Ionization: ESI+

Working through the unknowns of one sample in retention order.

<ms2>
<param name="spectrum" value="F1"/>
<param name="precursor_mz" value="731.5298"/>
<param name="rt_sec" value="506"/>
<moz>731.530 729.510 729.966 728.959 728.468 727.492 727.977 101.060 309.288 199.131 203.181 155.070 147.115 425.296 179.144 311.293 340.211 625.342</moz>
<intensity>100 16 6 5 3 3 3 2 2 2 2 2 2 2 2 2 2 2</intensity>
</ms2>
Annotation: Low-mass fragments fit 155.070 C8H11O3+, 101.060 C5H9O2+. No confident formula. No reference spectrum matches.

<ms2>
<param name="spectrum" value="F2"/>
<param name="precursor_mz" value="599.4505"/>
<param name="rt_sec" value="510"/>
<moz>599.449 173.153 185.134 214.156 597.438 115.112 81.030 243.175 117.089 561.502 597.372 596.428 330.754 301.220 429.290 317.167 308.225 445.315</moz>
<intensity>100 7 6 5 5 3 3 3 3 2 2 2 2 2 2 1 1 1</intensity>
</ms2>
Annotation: No confident formula. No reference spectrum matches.

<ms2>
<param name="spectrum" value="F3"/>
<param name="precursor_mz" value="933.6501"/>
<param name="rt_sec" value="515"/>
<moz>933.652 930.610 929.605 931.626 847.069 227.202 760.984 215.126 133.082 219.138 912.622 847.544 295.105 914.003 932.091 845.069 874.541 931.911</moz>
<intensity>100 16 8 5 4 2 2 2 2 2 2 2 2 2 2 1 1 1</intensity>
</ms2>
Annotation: Best ion formula, uncertain: C48H94NaO15+. This ion alone may not settle the call.

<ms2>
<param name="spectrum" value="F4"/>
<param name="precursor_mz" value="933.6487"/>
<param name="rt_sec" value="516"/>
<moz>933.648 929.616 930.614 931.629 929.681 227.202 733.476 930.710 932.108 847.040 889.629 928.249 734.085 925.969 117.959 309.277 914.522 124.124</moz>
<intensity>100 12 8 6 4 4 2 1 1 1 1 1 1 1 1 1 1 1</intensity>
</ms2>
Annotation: Best ion formula, uncertain: C48H94NaO15+. This ion alone may not settle the call.

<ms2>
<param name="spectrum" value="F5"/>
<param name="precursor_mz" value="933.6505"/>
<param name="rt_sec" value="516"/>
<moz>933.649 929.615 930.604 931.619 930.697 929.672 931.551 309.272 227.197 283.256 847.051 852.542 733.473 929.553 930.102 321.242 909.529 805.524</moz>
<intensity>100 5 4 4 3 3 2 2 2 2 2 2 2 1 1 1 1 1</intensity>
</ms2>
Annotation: Best ion formula, uncertain: C48H94NaO15+. This ion alone may not settle the call.

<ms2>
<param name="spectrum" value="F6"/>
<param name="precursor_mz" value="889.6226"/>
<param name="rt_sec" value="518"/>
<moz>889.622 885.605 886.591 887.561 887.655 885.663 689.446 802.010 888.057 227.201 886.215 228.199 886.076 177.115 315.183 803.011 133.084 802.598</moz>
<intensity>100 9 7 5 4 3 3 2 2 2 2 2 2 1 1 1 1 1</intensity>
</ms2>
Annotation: Best ion formula, uncertain: C46H90NaO14+. A better scan would help confirm this.

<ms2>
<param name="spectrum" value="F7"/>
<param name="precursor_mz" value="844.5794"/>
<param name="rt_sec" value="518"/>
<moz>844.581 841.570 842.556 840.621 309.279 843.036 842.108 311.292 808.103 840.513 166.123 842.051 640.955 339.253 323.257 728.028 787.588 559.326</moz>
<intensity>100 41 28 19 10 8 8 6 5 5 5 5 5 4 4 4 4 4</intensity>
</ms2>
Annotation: Best ion formula, uncertain: C47H84NNaO8P+. This ion alone may not settle the call.

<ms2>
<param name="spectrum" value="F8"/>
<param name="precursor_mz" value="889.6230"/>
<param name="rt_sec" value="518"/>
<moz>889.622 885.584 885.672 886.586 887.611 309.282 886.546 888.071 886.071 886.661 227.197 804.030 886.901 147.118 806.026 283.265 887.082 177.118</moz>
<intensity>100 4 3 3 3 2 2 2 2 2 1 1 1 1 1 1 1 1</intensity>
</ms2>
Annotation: Best ion formula, uncertain: C46H90NaO14+. A better scan would help confirm this.

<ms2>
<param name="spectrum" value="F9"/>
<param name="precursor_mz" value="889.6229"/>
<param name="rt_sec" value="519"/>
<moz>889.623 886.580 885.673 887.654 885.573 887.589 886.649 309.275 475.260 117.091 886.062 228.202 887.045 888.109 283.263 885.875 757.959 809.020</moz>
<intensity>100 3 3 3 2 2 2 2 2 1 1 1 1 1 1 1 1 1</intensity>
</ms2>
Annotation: Best ion formula, uncertain: C46H90NaO14+. A better scan would help confirm this.

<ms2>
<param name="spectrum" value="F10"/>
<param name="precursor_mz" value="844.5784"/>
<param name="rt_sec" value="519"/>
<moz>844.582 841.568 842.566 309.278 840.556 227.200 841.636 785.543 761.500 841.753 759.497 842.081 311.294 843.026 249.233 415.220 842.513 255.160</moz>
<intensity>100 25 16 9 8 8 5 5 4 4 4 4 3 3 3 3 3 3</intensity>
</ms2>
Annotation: Best ion formula, uncertain: C47H84NNaO8P+. This ion alone may not settle the call.

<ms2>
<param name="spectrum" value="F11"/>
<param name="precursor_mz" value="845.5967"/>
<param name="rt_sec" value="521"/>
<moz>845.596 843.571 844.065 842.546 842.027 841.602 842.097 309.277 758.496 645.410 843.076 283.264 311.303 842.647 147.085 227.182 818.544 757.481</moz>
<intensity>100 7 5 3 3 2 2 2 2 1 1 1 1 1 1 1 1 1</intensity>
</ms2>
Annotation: Best ion formula, uncertain: C44H86NaO13+. A better scan would help confirm this.

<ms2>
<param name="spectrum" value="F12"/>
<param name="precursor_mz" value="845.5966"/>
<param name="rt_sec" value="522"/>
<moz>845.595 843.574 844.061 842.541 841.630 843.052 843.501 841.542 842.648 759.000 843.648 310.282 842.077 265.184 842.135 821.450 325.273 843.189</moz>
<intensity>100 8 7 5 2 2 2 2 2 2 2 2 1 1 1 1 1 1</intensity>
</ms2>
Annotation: Best ion formula, uncertain: C44H86NaO13+. A better scan would help confirm this.

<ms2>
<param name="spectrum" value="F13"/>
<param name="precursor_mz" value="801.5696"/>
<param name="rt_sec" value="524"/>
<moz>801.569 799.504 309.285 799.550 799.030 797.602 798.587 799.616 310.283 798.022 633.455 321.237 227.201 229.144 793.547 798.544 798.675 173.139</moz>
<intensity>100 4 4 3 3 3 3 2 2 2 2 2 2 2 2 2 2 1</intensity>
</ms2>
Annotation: Best ion formula, uncertain: C42H82NaO12+. A better scan would help confirm this.

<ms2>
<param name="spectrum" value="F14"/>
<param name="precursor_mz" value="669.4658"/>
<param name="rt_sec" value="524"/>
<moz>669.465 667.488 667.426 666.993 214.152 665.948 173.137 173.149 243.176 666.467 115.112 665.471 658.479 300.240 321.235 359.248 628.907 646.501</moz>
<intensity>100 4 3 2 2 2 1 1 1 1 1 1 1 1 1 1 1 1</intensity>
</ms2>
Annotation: Low-mass fragments fit 115.112 C7H15O+. No confident formula. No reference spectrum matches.

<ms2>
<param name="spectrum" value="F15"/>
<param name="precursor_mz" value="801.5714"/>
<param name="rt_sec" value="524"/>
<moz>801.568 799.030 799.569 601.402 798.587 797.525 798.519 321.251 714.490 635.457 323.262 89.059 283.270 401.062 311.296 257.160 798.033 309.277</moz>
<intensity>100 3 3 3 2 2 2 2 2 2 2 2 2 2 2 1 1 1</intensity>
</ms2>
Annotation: Best ion formula, uncertain: C42H82NaO12+. A better scan would help confirm this.

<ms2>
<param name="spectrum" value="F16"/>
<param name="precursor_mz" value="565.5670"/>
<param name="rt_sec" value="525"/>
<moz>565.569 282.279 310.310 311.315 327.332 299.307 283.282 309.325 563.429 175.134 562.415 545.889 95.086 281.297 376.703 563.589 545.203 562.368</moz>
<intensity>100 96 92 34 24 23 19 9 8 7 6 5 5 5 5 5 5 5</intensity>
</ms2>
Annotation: Likely N-[2-(hexadecanoylamino)ethyl]octadecanamide, CCCCCCCCCCCCCCCCCC(=O)NCCNC(=O)CCCCCCCCCCCCCCC or a close isomer (C36H72N2O2, [M+H]+). A better scan would help confirm this. Estimated probability 0.74.
Peaks:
- 565.569 = precursor
- 310.310 = C20H40NO+
- 309.325 = C20H41N2+
- 282.279 = C18H36NO+
- 95.086 = C7H11+
Candidates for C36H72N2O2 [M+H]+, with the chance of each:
- N-[2-(hexadecanoylamino)ethyl]octadecanamide, CCCCCCCCCCCCCCCCCC(=O)NCCNC(=O)CCCCCCCCCCCCCCC, p=0.74
- something else, p=0.26

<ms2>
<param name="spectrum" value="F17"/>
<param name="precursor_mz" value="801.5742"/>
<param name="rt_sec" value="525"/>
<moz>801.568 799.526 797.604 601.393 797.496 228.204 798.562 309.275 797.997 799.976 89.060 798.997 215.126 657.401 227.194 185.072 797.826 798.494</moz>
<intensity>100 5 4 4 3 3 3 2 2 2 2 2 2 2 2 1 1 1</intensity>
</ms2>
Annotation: Best ion formula, uncertain: C42H82NaO12+. A better scan would help confirm this.

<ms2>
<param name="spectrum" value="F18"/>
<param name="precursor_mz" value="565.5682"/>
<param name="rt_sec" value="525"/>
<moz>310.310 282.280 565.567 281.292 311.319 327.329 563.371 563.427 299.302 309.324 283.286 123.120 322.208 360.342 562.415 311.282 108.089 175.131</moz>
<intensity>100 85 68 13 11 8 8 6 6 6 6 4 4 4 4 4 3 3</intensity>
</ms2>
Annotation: [M+H]+ of C36H72N2O2; a weak lead is N-[2-(hexadecanoylamino)ethyl]octadecanamide, CCCCCCCCCCCCCCCCCC(=O)NCCNC(=O)CCCCCCCCCCCCCCC or something close to it. A better scan would help confirm this. Estimated probability 0.68.
Peaks:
- 565.567 = precursor
- 310.310 = C20H40NO+
Candidates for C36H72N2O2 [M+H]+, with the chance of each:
- N-[2-(hexadecanoylamino)ethyl]octadecanamide, CCCCCCCCCCCCCCCCCC(=O)NCCNC(=O)CCCCCCCCCCCCCCC, p=0.68
- something else, p=0.32

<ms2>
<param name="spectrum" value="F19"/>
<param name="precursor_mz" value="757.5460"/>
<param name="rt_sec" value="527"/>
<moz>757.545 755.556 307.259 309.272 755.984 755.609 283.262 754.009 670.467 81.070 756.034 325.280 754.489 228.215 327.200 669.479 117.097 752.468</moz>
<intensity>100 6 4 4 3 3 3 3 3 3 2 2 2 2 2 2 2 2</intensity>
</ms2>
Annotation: Best ion formula, uncertain: C40H78NaO11+. This ion alone may not settle the call.

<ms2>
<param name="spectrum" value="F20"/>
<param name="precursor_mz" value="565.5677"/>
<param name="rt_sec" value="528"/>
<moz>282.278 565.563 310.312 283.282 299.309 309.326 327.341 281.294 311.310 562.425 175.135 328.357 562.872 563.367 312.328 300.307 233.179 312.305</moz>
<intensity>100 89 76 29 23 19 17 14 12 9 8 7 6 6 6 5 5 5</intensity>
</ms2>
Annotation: Best ion formula, uncertain: C36H73N2O2+.

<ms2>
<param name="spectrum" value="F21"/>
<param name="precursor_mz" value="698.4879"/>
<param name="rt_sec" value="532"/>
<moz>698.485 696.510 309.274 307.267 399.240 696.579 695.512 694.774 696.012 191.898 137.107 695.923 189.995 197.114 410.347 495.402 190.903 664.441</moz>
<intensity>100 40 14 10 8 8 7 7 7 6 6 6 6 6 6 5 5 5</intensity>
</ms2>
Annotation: Low-mass fragments fit 137.107 C8H13N2+. No confident formula. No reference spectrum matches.

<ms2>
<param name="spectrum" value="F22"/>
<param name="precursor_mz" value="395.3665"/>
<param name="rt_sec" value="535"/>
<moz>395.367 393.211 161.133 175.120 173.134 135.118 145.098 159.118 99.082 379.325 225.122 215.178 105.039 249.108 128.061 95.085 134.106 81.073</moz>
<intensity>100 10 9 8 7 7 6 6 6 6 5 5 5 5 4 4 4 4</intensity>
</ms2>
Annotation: Best ion formula, uncertain: C29H47+. A better scan would help confirm this.

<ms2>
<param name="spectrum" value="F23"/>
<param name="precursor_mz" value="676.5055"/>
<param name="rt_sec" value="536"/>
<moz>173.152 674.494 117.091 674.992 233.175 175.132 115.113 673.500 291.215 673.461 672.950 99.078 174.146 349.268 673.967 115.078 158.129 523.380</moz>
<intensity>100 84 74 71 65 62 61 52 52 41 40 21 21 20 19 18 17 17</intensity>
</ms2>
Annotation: Low-mass fragments fit 117.091 C6H13O2+. No confident formula. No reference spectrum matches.

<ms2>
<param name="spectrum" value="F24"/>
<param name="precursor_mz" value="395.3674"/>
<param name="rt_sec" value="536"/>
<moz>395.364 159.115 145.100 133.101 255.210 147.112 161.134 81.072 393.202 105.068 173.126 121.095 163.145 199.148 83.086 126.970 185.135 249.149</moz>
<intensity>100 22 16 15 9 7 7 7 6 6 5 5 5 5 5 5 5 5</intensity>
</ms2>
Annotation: Best ion formula, uncertain: C29H47+.

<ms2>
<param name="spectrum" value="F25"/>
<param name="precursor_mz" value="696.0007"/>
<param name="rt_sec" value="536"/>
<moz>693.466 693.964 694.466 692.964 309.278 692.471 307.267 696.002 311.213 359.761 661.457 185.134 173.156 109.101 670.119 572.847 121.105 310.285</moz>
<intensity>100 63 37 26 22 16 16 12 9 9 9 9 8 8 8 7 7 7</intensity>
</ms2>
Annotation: Low-mass fragments fit 109.101 C8H13+. No confident formula. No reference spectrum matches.
